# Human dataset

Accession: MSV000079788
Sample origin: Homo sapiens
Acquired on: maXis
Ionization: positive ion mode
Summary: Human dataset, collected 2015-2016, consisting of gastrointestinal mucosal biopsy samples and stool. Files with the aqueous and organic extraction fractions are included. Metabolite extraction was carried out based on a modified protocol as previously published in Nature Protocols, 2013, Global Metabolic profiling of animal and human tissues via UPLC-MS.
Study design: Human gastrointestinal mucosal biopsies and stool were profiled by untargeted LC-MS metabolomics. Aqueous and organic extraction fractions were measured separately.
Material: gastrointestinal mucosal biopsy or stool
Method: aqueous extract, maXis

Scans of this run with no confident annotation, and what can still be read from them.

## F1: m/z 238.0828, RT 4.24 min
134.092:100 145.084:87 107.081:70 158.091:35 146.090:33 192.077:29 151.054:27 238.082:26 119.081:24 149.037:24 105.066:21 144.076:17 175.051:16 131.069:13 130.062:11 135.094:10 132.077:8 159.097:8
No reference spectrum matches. Ranked ion formulas (unconfirmed): C10H12N3O4+ (60% of fragment height). The first would be C10H11N3O4 as [M+H]+. Mass differences fit CH2O2 to 192.077.

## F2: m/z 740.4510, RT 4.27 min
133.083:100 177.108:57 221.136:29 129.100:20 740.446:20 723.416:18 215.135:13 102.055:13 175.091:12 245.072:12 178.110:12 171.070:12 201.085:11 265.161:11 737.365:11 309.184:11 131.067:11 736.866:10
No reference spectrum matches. No formula scored well. By mass alone: 102.055 C4H8NO2+.

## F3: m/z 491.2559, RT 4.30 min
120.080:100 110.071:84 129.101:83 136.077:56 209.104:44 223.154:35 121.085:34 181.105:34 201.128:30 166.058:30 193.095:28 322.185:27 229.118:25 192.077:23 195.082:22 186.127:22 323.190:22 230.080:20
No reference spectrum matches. No formula scored well. By mass alone: 120.080 C8H10N+, 110.071 C5H8N3+.

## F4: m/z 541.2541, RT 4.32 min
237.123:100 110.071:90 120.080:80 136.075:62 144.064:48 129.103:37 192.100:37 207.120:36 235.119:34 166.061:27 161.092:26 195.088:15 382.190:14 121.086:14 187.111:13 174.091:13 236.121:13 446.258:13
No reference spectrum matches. No formula scored well. By mass alone: 144.064 C6H10NO3+, 120.080 C8H10N+.

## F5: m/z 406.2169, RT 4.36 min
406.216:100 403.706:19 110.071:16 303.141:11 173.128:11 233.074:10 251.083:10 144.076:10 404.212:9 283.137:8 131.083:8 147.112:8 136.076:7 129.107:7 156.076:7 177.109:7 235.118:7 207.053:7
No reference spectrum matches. No formula scored well. By mass alone: 147.112 C6H15N2O2+, 144.076 C5H10N3O2+, 136.076 C8H10NO+.

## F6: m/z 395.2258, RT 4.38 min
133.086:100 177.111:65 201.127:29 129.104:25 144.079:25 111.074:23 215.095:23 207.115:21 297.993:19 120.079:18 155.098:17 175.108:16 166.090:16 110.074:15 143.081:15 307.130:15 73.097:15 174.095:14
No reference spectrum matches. No formula scored well. By mass alone: 143.081 C6H11N2O2+.

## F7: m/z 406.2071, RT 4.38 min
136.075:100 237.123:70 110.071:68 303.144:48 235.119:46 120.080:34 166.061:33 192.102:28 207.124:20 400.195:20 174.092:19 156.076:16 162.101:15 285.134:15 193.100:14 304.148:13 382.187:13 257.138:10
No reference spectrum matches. No formula scored well. By mass alone: 162.101 C9H12N3+, 120.080 C8H10N+.

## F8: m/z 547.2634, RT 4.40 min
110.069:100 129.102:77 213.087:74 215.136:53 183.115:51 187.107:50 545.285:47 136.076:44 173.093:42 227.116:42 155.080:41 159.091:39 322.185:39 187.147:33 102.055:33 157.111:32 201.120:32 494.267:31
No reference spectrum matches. No formula scored well. By mass alone: 159.091 C10H11N2+, 136.076 C8H10NO+, 102.055 C4H8NO2+.

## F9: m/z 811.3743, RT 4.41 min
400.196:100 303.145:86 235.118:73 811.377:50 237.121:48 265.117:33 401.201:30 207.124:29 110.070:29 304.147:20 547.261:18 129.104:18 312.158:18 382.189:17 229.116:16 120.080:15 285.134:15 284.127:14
Best ion formula, uncertain: C42H51N8O9+. Class: Polypeptides.
Possible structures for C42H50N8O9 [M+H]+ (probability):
  CC(O)C(N)C(=O)NC(Cc1ccc(O)cc1)C(=O)NC(Cc1ccccc1)C(=O)N1CCCC1C(=O)NC(Cc1cnc[nH]1)C(=O)NC(Cc1ccccc1)C(=O)O: 0.42
  something else: 0.58
Annotated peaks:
  m/z 811.377 C42H51N8O9+ precursor
  m/z 382.189 C25H24N3O+
  m/z 312.158 C19H22NO3+
  m/z 303.145 C15H19N4O3+
  m/z 285.134 C15H17N4O2+
  m/z 284.127 C17H18NO3+
  m/z 265.117 C13H17N2O4+
  m/z 207.124 C10H15N4O+
  m/z 120.080 C8H10N+
  m/z 110.070 C5H8N3+

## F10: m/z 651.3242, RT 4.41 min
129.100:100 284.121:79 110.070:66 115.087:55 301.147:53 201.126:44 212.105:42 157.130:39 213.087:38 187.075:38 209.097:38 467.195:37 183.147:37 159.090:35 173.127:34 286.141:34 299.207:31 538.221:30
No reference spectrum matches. No formula scored well. By mass alone: 115.087 C5H11N2O+, 110.070 C5H8N3+.

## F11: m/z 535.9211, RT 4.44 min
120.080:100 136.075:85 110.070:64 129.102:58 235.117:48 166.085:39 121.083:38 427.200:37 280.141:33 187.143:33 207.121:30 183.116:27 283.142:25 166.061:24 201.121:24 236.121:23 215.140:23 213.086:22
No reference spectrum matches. No formula scored well. By mass alone: 120.080 C8H10N+, 110.070 C5H8N3+.

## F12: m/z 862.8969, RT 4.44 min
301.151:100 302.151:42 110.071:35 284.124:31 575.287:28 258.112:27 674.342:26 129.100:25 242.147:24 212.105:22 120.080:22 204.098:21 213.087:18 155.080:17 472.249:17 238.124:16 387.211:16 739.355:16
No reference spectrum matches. No formula scored well. By mass alone: 120.080 C8H10N+, 110.071 C5H8N3+.

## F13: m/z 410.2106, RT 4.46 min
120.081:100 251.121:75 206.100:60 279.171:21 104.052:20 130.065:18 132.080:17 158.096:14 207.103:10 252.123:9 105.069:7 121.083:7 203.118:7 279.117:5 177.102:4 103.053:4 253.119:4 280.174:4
[M+H]+ of C20H31N3O4S; a weak lead is Met-Phe-Leu, CSCCC(N)C(=O)NC(Cc1ccccc1)C(=O)NC(CC(C)C)C(=O)O or something close to it. Class: Polypeptides.
Possible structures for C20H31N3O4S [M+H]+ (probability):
  Met-Phe-Leu, CSCCC(N)C(=O)NC(Cc1ccccc1)C(=O)NC(CC(C)C)C(=O)O: 0.34
  Met-Phe-Ile, CCC(C)C(NC(=O)C(Cc1ccccc1)NC(=O)C(N)CCSC)C(=O)O: 0.06
  something else: 0.60
Annotated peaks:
  m/z 279.171 C15H23N2O3+
  m/z 279.117 C14H19N2O2S+
  m/z 251.121 C13H19N2OS+
  m/z 206.100 C12H16NS+
  m/z 203.118 C12H15N2O+
  m/z 177.102 C10H13N2O+
  m/z 158.096 C11H12N+
  m/z 132.080 C9H10N+
  m/z 130.065 C9H8N+
  m/z 120.081 C8H10N+
  m/z 105.069 C8H9+
  m/z 104.052 C4H10NS+
  m/z 103.053 C8H7+

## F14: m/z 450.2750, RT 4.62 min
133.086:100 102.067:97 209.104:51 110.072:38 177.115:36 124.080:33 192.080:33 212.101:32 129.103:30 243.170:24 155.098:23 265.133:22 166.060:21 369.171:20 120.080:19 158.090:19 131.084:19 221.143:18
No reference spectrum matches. No formula scored well. By mass alone: 133.086 C6H13O3+, 120.080 C8H10N+.

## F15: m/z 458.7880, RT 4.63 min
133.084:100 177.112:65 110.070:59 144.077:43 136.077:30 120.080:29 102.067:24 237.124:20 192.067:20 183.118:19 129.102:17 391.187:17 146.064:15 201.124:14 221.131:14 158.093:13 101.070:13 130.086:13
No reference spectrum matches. No formula scored well. By mass alone: 130.086 C6H12NO2+, 129.102 C6H13N2O+, 120.080 C8H10N+, 110.070 C5H8N3+, 101.070 C4H9N2O+.

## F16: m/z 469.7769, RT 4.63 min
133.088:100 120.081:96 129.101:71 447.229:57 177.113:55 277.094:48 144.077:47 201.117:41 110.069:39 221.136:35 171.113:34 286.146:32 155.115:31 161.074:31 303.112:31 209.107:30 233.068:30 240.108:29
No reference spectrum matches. No formula scored well. By mass alone: 120.081 C8H10N+.

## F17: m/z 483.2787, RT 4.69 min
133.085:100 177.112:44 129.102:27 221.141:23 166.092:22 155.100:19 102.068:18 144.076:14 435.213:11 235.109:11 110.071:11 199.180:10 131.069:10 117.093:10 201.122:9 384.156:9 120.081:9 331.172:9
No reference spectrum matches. No formula scored well. By mass alone: 144.076 C5H10N3O2+, 129.102 C6H13N2O+, 120.081 C8H10N+.

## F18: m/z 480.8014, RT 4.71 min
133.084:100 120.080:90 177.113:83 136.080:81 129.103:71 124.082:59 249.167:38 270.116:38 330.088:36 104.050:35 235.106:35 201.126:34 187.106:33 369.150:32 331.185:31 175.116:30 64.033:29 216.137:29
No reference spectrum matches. No formula scored well. By mass alone: 129.103 C6H13N2O+, 120.080 C8H10N+, 104.050 C7H6N+.

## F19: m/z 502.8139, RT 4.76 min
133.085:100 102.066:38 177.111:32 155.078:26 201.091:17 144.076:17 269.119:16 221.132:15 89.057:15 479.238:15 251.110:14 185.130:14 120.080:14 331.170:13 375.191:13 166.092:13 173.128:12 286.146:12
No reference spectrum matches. No formula scored well. By mass alone: 144.076 C5H10N3O2+, 120.080 C8H10N+.

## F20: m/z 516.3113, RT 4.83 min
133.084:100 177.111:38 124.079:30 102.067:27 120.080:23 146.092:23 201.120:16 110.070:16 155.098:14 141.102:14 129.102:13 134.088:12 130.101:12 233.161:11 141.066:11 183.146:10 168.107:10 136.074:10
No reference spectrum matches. No formula scored well. By mass alone: 129.102 C6H13N2O+, 120.080 C8H10N+.

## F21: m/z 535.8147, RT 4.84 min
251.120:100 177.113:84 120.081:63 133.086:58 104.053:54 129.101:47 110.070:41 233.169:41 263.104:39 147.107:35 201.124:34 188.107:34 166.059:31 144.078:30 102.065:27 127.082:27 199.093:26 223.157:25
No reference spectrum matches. No formula scored well. By mass alone: 120.081 C8H10N+, 102.065 C3H8N3O+.

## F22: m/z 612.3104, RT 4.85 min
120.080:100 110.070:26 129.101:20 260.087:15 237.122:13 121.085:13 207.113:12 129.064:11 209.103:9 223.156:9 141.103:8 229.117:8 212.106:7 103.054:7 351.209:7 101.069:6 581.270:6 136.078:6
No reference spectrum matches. No formula scored well. By mass alone: 141.103 C7H13N2O+, 120.080 C8H10N+, 110.070 C5H8N3+, 103.054 C8H7+.

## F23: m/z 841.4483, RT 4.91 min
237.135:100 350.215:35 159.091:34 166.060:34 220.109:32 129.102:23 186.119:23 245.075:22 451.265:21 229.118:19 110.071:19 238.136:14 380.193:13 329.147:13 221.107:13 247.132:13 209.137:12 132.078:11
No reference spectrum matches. No formula scored well. By mass alone: 159.091 C10H11N2+.

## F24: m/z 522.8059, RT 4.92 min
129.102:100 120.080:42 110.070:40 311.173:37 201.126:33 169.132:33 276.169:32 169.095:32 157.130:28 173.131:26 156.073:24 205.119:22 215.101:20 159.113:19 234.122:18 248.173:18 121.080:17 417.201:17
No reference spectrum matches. No formula scored well. By mass alone: 129.102 C6H13N2O+, 120.080 C8H10N+, 110.070 C5H8N3+.

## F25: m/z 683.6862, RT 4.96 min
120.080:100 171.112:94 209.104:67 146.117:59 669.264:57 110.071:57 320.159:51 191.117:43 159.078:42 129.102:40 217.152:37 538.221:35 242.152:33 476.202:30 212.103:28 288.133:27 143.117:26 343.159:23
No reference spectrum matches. No formula scored well. By mass alone: 120.080 C8H10N+, 110.071 C5H8N3+.
